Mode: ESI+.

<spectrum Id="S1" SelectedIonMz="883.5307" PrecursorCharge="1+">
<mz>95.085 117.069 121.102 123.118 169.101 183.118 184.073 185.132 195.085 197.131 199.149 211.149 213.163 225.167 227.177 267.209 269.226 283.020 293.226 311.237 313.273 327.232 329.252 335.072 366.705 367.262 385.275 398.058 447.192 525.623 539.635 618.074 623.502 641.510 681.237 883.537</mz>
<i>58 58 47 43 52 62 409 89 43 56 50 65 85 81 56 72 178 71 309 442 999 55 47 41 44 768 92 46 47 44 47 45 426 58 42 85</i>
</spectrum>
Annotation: Small ions: 169.101 C13H13+, 117.069 C9H9+, 95.085 C7H11+. tR 23.9 min.

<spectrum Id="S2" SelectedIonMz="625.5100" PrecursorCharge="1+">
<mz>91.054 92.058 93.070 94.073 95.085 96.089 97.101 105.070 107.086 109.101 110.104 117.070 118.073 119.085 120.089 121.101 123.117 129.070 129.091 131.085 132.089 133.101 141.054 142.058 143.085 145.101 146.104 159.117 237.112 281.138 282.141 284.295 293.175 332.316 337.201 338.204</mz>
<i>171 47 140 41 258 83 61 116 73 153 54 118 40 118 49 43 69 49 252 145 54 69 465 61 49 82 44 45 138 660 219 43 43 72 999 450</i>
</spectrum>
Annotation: Small ions: 145.101 C11H13+, 133.101 C10H13+, 131.085 C10H11+, 123.117 C9H15+, 119.085 C9H11+, 117.070 C9H9+, 109.101 C8H13+, 107.086 C8H11+, 105.070 C8H9+, 97.101 C7H13+, 95.085 C7H11+, 93.070 C7H9+, 91.054 C7H7+. Commonly read as 91.054 (benzyl or tropylium), though other structures fit. tR 24.1 min.

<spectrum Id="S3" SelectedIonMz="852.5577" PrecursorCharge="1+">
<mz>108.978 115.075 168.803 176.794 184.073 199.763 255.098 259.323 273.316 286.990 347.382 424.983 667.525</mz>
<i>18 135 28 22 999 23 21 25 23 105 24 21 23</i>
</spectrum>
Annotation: Ion formula probably C43H83NO13P+. This ion alone may not settle the call. (p = 0.61). tR 24.1 min.
Peaks:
- 115.075 = C6H11O2+
- 184.073 = C5H15NO4P+

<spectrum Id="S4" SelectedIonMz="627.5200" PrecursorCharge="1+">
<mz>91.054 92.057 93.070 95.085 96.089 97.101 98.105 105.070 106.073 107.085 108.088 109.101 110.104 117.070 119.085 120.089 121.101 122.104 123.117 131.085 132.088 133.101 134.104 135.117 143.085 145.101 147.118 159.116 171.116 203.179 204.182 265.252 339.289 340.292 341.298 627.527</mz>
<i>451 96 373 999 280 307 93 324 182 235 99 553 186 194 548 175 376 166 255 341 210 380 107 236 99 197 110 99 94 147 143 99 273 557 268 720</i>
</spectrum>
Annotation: Small ions: 171.116 C13H15+, 159.116 C12H15+, 147.118 C11H15+, 145.101 C11H13+, 143.085 C11H11+, 135.117 C10H15+, 133.101 C10H13+, 131.085 C10H11+, 123.117 C9H15+, 121.101 C9H13+, 119.085 C9H11+, 117.070 C9H9+, 109.101 C8H13+, 107.085 C8H11+, 105.070 C8H9+, 97.101 C7H13+, 95.085 C7H11+, 93.070 C7H9+, 91.054 C7H7+. Commonly read as 91.054 (benzyl or tropylium), though other structures fit. tR 24.5 min.

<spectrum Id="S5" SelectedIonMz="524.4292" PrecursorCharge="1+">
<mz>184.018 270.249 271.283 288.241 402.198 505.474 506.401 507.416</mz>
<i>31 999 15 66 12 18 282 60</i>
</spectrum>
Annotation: Ion formula probably C31H58NO5+. This scan alone may not settle the call. Much of the strong signal is not assigned to this ion. tR 24.5 min.

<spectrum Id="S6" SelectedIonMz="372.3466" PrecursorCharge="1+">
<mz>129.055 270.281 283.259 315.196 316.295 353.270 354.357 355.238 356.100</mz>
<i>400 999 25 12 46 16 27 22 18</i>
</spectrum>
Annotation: The ion is C22H46NO3+. This scan alone may not settle the call. tR 24.6 min.

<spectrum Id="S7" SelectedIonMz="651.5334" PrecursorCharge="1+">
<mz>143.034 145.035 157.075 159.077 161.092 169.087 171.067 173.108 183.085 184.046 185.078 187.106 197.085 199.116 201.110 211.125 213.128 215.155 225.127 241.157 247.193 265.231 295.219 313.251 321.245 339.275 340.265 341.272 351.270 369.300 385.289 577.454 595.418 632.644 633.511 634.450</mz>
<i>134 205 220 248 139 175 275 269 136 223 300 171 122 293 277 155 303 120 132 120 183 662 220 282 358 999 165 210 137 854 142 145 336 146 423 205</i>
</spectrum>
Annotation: The ion is C43H71O4+. This scan alone may not settle the call. Much of the strong signal is not assigned to this ion. tR 24.7 min.

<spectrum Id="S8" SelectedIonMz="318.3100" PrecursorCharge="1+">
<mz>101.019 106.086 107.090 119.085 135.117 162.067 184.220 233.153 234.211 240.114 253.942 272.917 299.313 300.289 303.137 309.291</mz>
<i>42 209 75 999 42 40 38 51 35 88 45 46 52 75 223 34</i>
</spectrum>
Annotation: Small ions: 106.086 C4H12NO2+. Formula candidates: C17H40N3O2+, score 0.09. tR 24.7 min.

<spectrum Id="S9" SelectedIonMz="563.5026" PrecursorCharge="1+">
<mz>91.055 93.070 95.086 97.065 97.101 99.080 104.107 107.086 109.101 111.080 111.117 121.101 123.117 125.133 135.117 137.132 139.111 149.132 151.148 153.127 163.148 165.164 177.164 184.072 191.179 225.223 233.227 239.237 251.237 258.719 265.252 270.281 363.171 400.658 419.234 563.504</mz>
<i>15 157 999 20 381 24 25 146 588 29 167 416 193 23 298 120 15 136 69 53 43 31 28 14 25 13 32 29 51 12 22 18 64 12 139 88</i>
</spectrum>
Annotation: Ion formula probably C36H67O4+. tR 25.0 min.
Peaks:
- 93.070 = C7H9+
- 95.086 = C7H11+
- 97.101 = C7H13+
- 107.086 = C8H11+
- 109.101 = C8H13+
- 111.117 = C8H15+
- 121.101 = C9H13+
- 123.117 = C9H15+
- 135.117 = C10H15+
- 137.132 = C10H17+
- 149.132 = C11H17+
- 151.148 = C11H19+
- 153.127 = C10H17O+
- 163.148 = C12H19+
- 251.237 = C17H31O+
- 563.504 = C36H67O4+ precursor

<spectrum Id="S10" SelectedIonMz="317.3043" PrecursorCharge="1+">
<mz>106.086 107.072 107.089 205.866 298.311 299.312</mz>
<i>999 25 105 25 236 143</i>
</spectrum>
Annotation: Ion formula probably C19H41O3+. tR 25.1 min.

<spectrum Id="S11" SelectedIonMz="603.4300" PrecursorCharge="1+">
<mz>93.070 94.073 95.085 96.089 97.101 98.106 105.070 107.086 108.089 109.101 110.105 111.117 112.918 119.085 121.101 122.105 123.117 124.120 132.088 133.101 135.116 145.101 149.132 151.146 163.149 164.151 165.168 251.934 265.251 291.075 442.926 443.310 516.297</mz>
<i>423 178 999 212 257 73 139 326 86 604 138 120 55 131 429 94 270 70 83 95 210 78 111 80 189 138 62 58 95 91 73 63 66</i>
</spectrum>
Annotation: Small ions: 163.149 C12H19+, 149.132 C11H17+, 145.101 C11H13+, 135.116 C10H15+, 133.101 C10H13+, 123.117 C9H15+, 121.101 C9H13+, 119.085 C9H11+, 111.117 C8H15+, 109.101 C8H13+, 107.086 C8H11+, 105.070 C8H9+, 97.101 C7H13+, 95.085 C7H11+, 93.070 C7H9+. Formula candidates: C42H55N2O+, score 0.14. tR 25.2 min.

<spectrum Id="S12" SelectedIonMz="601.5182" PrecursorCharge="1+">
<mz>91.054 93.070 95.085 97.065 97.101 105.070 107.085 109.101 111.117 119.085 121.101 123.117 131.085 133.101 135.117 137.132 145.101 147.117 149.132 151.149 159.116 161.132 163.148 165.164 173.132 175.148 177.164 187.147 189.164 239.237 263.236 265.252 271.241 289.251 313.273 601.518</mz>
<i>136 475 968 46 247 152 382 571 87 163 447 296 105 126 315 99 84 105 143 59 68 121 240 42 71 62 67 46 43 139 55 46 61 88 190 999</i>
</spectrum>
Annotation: Ion C39H69O4+, likely [M+H-H2O]+ of C39H70O5; structure open. (p = 0.81). tR 25.4 min.
Peaks:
- 91.054 = C7H7+
- 93.070 = C7H9+
- 95.085 = C7H11+
- 97.065 = C6H9O+
- 97.101 = C7H13+
- 105.070 = C8H9+
- 107.085 = C8H11+
- 109.101 = C8H13+
- 111.117 = C8H15+
- 119.085 = C9H11+
- 121.101 = C9H13+
- 123.117 = C9H15+
- 131.085 = C10H11+
- 133.101 = C10H13+
- 135.117 = C10H15+
- 137.132 = C10H17+
- 145.101 = C11H13+
- 147.117 = C11H15+
- 149.132 = C11H17+
- 151.149 = C11H19+
- 159.116 = C12H15+
- 161.132 = C12H17+
- 163.148 = C12H19+
- 165.164 = C12H21+
- 173.132 = C13H17+
- 175.148 = C13H19+
- 177.164 = C13H21+
- 187.147 = C14H19+
- 189.164 = C14H21+
- 239.237 = C16H31O+
- 263.236 = C18H31O+
- 265.252 = C18H33O+
- 271.241 = C20H31+
- 289.251 = C20H33O+
- 313.273 = C19H37O3+
- 601.518 = C39H69O4+ precursor

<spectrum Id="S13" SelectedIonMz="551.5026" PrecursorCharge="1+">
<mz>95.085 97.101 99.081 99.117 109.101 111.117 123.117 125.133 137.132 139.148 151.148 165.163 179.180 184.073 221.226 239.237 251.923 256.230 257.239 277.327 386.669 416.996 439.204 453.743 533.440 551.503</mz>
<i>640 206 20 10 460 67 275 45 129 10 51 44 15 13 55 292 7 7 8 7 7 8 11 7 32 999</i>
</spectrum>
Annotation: The ion is C35H67O4+. (p = 1.00). tR 25.6 min.
Peaks:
- 95.085 = C7H11+
- 97.101 = C7H13+
- 109.101 = C8H13+
- 111.117 = C8H15+
- 123.117 = C9H15+
- 125.133 = C9H17+
- 137.132 = C10H17+
- 151.148 = C11H19+
- 165.163 = C12H21+
- 221.226 = C16H29+
- 239.237 = C16H31O+
- 551.503 = C35H67O4+ precursor

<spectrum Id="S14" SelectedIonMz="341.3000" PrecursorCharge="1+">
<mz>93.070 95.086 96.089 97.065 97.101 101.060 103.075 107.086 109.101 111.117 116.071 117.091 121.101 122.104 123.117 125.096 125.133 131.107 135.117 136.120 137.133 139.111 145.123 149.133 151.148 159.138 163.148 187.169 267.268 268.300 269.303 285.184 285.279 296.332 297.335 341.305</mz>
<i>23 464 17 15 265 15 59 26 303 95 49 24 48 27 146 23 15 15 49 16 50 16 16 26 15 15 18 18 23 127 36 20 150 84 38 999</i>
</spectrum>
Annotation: Small ions: 137.133 C10H17+, 135.117 C10H15+, 123.117 C9H15+, 121.101 C9H13+, 117.091 C6H13O2+, 116.071 C5H10NO2+, 111.117 C8H15+, 109.101 C8H13+, 107.086 C8H11+, 103.075 C5H11O2+, 97.101 C7H13+, 95.086 C7H11+. tR 25.8 min.

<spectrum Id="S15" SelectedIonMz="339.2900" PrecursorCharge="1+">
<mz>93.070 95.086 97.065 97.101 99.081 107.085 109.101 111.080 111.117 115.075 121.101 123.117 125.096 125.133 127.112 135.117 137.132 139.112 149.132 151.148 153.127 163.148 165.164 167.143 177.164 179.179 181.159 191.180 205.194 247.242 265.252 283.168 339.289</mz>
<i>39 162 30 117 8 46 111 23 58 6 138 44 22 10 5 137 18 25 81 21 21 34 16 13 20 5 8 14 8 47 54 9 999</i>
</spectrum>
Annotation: Ion C21H39O3+, likely [M+H-H2O]+ of C21H40O4; structure open. (p = 0.84). tR 25.9 min.
Peaks:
- 93.070 = C7H9+
- 95.086 = C7H11+
- 97.065 = C6H9O+
- 97.101 = C7H13+
- 99.081 = C6H11O+
- 107.085 = C8H11+
- 109.101 = C8H13+
- 111.080 = C7H11O+
- 111.117 = C8H15+
- 121.101 = C9H13+
- 123.117 = C9H15+
- 125.096 = C8H13O+
- 125.133 = C9H17+
- 135.117 = C10H15+
- 137.132 = C10H17+
- 139.112 = C9H15O+
- 149.132 = C11H17+
- 151.148 = C11H19+
- 153.127 = C10H17O+
- 163.148 = C12H19+
- 165.164 = C12H21+
- 167.143 = C11H19O+
- 177.164 = C13H21+
- 181.159 = C12H21O+
- 191.180 = C14H23+
- 205.194 = C15H25+
- 247.242 = C18H31+
- 265.252 = C18H33O+
- 339.289 = C21H39O3+ precursor

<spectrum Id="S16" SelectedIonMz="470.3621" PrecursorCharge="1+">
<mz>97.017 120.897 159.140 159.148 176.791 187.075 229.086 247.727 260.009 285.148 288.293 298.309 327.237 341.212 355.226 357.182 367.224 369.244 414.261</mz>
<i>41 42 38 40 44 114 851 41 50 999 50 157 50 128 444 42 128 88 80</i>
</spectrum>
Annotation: Ion C30H48NO3+, likely [M+NH4]+ of C30H44O3; structure open. This scan alone may not settle the call. (p = 0.85). tR 25.9 min.
Peaks:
- 187.075 = C12H11O2+
- 229.086 = C14H13O3+
- 285.148 = C18H21O3+
- 298.309 = C19H40NO+
- 341.212 = C22H29O3+
- 355.226 = C23H31O3+

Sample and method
Organism: Homo sapiens
Mass spectrometer: LTQ Orbitrap Velos
Preparation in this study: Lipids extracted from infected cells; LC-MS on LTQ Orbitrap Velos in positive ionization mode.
Strain: 2B4
Dose: MOI 5
Time: 72 h post-infection
Material: cells
Treatment: mock infection
Method: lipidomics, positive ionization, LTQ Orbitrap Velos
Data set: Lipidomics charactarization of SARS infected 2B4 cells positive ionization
Tags: proteomics
MassIVE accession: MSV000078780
